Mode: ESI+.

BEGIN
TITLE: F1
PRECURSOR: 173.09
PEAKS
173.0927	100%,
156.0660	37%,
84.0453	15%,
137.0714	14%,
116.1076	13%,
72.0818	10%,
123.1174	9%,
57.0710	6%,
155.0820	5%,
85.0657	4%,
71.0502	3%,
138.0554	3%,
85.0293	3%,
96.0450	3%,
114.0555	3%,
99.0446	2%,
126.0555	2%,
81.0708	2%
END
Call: By mass alone: 72.0818 C4H10N+. RT 354 s.

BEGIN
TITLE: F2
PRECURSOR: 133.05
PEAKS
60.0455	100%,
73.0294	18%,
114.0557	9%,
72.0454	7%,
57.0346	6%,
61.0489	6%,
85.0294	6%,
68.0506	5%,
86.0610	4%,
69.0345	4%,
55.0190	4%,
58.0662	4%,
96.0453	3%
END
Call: By mass alone: 85.0294 C4H5O2+, 73.0294 C3H5O2+, 72.0454 C3H6NO+, 60.0455 C2H6NO+. RT 357 s.

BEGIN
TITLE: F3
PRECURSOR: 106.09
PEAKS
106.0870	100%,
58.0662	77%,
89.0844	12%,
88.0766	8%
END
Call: No annotation. RT 357 s.

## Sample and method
Organism or sample type: Avena barbata
MS platform: Q Exactive
Study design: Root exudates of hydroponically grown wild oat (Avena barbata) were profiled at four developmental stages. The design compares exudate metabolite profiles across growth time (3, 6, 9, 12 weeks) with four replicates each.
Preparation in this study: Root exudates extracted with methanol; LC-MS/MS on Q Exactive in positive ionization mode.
Material: root exudate
Extract: methanol
Method: positive mode, MS/MS, Q Exactive
Setting: hydroponic culture
Time: 3 weeks
Project: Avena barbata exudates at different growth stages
Keywords: Plant exudates, LCMS, Avena
